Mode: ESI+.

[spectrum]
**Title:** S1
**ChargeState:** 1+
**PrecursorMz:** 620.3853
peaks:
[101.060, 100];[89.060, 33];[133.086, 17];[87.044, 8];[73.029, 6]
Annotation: [M+NH4]+ of C27H54O14; best candidate, uncertain: CCOC(=O)CCOCCOCCOCCOCCOCCOCCOCCOCCOCCOCCOCCO. Confidence 0.51. It comes off at 3.7 min.
Possible structures for C27H54O14 [M+NH4]+ (probability): 0.51 CCOC(=O)CCOCCOCCOCCOCCOCCOCCOCCOCCOCCOCCOCCO; 0.03 CCC(=O)OCCOCCOCCOCCOCCOCCOCCOCCOCCOCCOCCOCCO (in silico); 0.46 other
Assigned peaks: 101.060 C5H9O2+; 89.060 C4H9O2+; 87.044 C4H7O2+; 73.029 C3H5O2+

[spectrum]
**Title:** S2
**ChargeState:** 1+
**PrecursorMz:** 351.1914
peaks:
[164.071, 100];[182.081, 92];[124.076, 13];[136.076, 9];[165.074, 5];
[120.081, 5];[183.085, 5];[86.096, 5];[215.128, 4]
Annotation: Ion formula probably C18H27N2O5+. This ion alone may not settle the call. Confidence 0.55. It comes off at 3.7 min.
Assigned peaks: 215.128 C11H19O4+; 182.081 C9H12NO3+; 164.071 C9H10NO2+; 136.076 C8H10NO+; 124.076 C7H10NO+; 120.081 C8H10N+; 86.096 C5H12N+

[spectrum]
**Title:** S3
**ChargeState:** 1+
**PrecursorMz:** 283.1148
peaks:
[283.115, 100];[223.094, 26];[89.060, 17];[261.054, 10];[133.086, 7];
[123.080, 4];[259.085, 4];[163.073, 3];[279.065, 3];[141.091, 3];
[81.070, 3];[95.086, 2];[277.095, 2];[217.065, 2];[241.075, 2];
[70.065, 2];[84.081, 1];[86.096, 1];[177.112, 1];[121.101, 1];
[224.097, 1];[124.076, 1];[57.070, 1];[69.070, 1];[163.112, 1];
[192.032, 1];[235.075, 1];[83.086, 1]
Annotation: C12H20NaO6+; most likely C12H20O6 as [M+Na]+. No structure assigned. Confidence 0.84. It comes off at 3.7 min.
Assigned peaks: 283.115 precursor; 223.094 C10H16NaO4+ loss of C2H4O2; 177.112 C8H17O4+; 163.112 C11H15O+; 163.073 C8H12NaO2+; 141.091 C8H13O2+; 123.080 C8H11O+; 121.101 C9H13+; 95.086 C7H11+; 89.060 C4H9O2+; 83.086 C6H11+; 81.070 C6H9+; 69.070 C5H9+; 57.070 C4H9+

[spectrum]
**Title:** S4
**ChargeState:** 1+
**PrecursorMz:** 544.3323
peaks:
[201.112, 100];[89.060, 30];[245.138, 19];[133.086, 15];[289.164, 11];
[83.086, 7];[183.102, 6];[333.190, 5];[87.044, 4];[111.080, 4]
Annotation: [M+NH4]+ of C24H46O12; best candidate, uncertain: O=C(CCCCCCC(=O)OCCOCCOCCOCCO)OCCOCCOCCOCCO. Likely class: Fatty Acyls. Confidence 0.62. It comes off at 3.8 min.
Possible structures for C24H46O12 [M+NH4]+ (probability): 0.62 O=C(CCCCCCC(=O)OCCOCCOCCOCCO)OCCOCCOCCOCCO; 0.38 other
Assigned peaks: 289.164 C14H25O6+; 245.138 C12H21O5+; 201.112 C10H17O4+; 183.102 C10H15O3+; 111.080 C7H11O+; 89.060 C4H9O2+; 87.044 C4H7O2+; 83.086 C6H11+

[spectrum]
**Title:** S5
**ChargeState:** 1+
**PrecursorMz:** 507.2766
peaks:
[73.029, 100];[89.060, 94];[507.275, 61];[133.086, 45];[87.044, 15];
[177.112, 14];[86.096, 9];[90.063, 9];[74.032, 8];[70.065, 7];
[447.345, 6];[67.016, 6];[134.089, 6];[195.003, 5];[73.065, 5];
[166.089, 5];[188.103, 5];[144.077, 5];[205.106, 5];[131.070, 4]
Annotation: C22H44NaO11+; most likely C22H44O11 as [M+Na]+. No structure assigned. This ion alone may not settle the call. Confidence 0.87. It comes off at 3.8 min.
Assigned peaks: 507.275 precursor; 205.106 C9H17O5+; 177.112 C8H17O4+; 131.070 C6H11O3+; 89.060 C4H9O2+; 87.044 C4H7O2+; 73.065 C4H9O+; 73.029 C3H5O2+; 67.016 C2H4NaO+

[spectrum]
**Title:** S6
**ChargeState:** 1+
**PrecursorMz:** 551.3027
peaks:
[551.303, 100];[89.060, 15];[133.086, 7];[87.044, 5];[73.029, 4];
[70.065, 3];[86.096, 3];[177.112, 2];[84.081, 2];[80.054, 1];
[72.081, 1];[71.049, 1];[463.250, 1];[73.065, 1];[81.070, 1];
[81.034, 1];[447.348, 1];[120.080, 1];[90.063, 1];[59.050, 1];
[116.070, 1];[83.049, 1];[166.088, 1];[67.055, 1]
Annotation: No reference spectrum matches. Formula: undetermined. Low-mass fragments fit 89.060 C4H9O2+, 87.044 C4H7O2+, 86.096 C5H12N+, 84.081 C5H10N+, 81.070 C6H9+, 73.065 C4H9O+, 73.029 C3H5O2+, 72.081 C4H10N+, 71.049 C4H7O+, 70.065 C4H8N+. Commonly read as 89.060 (polyethylene glycol unit), 86.096 (leucine or isoleucine immonium), 70.065 (proline immonium), though other structures fit. It comes off at 3.8 min.

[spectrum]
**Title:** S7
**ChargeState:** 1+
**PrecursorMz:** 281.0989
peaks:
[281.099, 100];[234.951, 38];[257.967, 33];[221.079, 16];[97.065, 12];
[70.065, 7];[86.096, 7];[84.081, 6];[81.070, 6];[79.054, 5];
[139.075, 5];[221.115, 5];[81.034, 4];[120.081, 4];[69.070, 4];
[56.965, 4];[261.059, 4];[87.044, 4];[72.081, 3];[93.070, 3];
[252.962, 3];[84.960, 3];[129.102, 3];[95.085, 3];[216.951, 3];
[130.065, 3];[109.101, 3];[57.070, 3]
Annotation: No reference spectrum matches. Formula: undetermined. Precursor loses C2H4O2 to 221.079. Low-mass fragments fit 130.065 C9H8N+, 129.102 C6H13N2O+, 120.081 C8H10N+, 109.101 C8H13+, 97.065 C6H9O+, 95.085 C7H11+, 93.070 C7H9+, 87.044 C4H7O2+, 86.096 C5H12N+, 81.070 C6H9+, 81.034 C5H5O+, 79.054 C6H7+, 72.081 C4H10N+, 70.065 C4H8N+, 69.070 C5H9+, 57.070 C4H9+. Commonly read as 86.096 (leucine or isoleucine immonium), 70.065 (proline immonium), though other structures fit. It comes off at 3.9 min.

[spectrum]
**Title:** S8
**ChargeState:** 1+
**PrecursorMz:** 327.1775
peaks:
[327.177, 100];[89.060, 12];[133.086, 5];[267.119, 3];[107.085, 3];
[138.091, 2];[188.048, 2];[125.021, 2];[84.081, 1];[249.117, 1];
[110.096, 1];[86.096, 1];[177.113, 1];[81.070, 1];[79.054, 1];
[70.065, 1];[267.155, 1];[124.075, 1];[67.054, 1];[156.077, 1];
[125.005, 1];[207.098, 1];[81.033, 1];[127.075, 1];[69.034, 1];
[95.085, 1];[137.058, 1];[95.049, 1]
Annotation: C15H28NaO6+; most likely C15H28O6 as [M+Na]+. No structure assigned. A better scan would help confirm this. Confidence 0.75. It comes off at 3.9 min.
Assigned peaks: 327.177 precursor; 267.155 C13H24NaO4+ loss of C2H4O2; 267.119 C12H20NaO5+ loss of C3H8O; 207.098 C10H16NaO3+; 177.113 C8H17O4+; 137.058 C6H10NaO2+; 127.075 C7H11O2+; 125.021 C4H6NaO3+; 107.085 C8H11+; 95.085 C7H11+; 95.049 C6H7O+; 89.060 C4H9O2+; 81.070 C6H9+; 81.033 C5H5O+; 79.054 C6H7+; 69.034 C4H5O+; 67.054 C5H7+

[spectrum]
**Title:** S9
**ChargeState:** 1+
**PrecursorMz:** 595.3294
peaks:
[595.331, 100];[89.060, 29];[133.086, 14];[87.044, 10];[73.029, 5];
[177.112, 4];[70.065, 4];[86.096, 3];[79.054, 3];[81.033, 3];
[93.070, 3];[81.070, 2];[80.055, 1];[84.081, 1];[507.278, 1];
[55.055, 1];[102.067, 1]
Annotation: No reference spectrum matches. Formula: undetermined. Low-mass fragments fit 93.070 C7H9+, 89.060 C4H9O2+, 87.044 C4H7O2+, 86.096 C5H12N+, 81.070 C6H9+, 81.033 C5H5O+, 79.054 C6H7+, 73.029 C3H5O2+, 70.065 C4H8N+. Commonly read as 89.060 (polyethylene glycol unit), though other structures fit. It comes off at 3.9 min.

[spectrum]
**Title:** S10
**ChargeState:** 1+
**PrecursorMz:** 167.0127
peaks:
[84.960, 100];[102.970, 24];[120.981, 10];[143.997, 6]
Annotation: Reads as inorganic or metal-containing ion. Confidence 0.80. It comes off at 3.9 min.

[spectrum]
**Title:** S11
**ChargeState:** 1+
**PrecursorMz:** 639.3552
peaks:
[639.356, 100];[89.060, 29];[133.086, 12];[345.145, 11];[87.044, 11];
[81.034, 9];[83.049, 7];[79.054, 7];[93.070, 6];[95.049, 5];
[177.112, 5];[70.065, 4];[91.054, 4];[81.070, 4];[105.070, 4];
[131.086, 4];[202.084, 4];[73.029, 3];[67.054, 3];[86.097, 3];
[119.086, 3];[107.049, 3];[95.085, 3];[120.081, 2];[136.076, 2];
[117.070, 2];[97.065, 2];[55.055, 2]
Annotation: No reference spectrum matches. Formula: undetermined. Low-mass fragments fit 136.076 C8H10NO+, 131.086 C10H11+, 120.081 C8H10N+, 119.086 C9H11+, 117.070 C9H9+, 105.070 C8H9+, 97.065 C6H9O+, 95.085 C7H11+, 95.049 C6H7O+, 93.070 C7H9+, 91.054 C7H7+, 89.060 C4H9O2+, 87.044 C4H7O2+, 86.097 C5H12N+, 83.049 C5H7O+, 81.070 C6H9+, 81.034 C5H5O+, 79.054 C6H7+, 73.029 C3H5O2+, 70.065 C4H8N+, 67.054 C5H7+, 55.055 C4H7+. Commonly read as 91.054 (benzyl or tropylium), 89.060 (polyethylene glycol unit), 70.065 (proline immonium), though other structures fit. It comes off at 4.0 min.

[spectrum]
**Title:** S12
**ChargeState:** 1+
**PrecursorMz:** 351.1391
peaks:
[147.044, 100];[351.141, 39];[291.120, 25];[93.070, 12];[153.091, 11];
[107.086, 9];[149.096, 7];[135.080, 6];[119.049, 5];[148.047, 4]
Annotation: C16H24NaO7+; most likely C16H24O7 as [M+Na]+. No structure assigned. A better scan would help confirm this. Confidence 0.71. It comes off at 4.0 min.
Assigned peaks: 351.141 precursor; 291.120 C14H20NaO5+ loss of C2H4O2; 153.091 C9H13O2+; 149.096 C10H13O+; 147.044 C9H7O2+; 135.080 C9H11O+; 119.049 C8H7O+; 107.086 C8H11+; 93.070 C7H9+

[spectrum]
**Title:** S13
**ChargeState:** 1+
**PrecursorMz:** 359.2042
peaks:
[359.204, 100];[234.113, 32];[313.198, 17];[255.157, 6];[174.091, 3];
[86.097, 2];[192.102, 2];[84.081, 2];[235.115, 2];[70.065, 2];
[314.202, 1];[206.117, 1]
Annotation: The ion is C16H32NaO7+. This ion alone may not settle the call. It comes off at 4.0 min.

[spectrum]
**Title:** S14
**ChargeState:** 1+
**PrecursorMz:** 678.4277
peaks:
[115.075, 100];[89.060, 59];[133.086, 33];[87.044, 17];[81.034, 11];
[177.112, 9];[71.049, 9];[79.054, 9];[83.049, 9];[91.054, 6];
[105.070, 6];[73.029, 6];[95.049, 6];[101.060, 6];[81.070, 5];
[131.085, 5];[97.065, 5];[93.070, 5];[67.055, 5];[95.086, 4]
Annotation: C30H64NO15+; most likely C30H60O15 as [M+NH4]+. No structure assigned. A better scan would help confirm this. Confidence 0.85. It comes off at 4.0 min.
Possible structures for C30H60O15 [M+NH4]+ (probability): 0.11 CCCC(=O)OCCOCCOCCOCCOCCOCCOCCOCCOCCOCCOCCOCCOCCO (in silico); 0.09 C=COCCOCCOCCOCCOCCOCCOCCOCCOCCOCCOCCOCCOCCOCCO; 0.03 CC(C)C(=O)OCCOCCOCCOCCOCCOCCOCCOCCOCCOCCOCCOCCOCCO (in silico); 0.77 other
Assigned peaks: 177.112 C8H17O4+; 131.085 C10H11+; 115.075 C6H11O2+; 105.070 C8H9+; 101.060 C5H9O2+; 97.065 C6H9O+; 95.086 C7H11+; 95.049 C6H7O+; 93.070 C7H9+; 91.054 C7H7+; 89.060 C4H9O2+; 87.044 C4H7O2+; 83.049 C5H7O+; 81.070 C6H9+; 81.034 C5H5O+; 79.054 C6H7+; 73.029 C3H5O2+; 71.049 C4H7O+; 67.055 C5H7+

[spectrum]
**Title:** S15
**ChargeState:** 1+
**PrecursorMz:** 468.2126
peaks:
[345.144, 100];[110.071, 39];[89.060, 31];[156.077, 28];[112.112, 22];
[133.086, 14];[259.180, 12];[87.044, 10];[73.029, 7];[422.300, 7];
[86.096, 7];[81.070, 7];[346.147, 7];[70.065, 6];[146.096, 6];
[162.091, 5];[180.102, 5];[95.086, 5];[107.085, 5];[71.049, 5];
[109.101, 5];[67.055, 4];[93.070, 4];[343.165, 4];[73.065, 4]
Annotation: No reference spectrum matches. Ranked ion formulas (unconfirmed): C25H30N3O6+ 0.59. If right, neutral C25H29N3O6, [M+H]+. Under C25H30N3O6+: main product ions: 345.144 C18H21N2O5+, 343.165 C19H23N2O4+, 259.180 C16H23N2O+, 180.102 C10H14NO2+, 162.091 C10H12NO+, 156.077 C6H10N3O2+, 146.096 C10H12N+, 112.112 C7H14N+, 110.071 C5H8N3+, 109.101 C8H13+, 107.085 C8H11+, 95.086 C7H11+, 93.070 C7H9+, 87.044 C4H7O2+, 86.096 C5H12N+, 81.070 C6H9+, 73.065 C4H9O+, 73.029 C3H5O2+, 71.049 C4H7O+, 70.065 C4H8N+, 67.055 C5H7+. It comes off at 4.0 min.

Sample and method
Source: Homo sapiens
Acquired on: Q Exactive
Study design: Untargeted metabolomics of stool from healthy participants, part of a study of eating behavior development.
Extract: ethanol-water (9:1)
Material: stool
Method: C18 RP-UHPLC, Q Exactive, positive mode
Clinical group: healthy
Title: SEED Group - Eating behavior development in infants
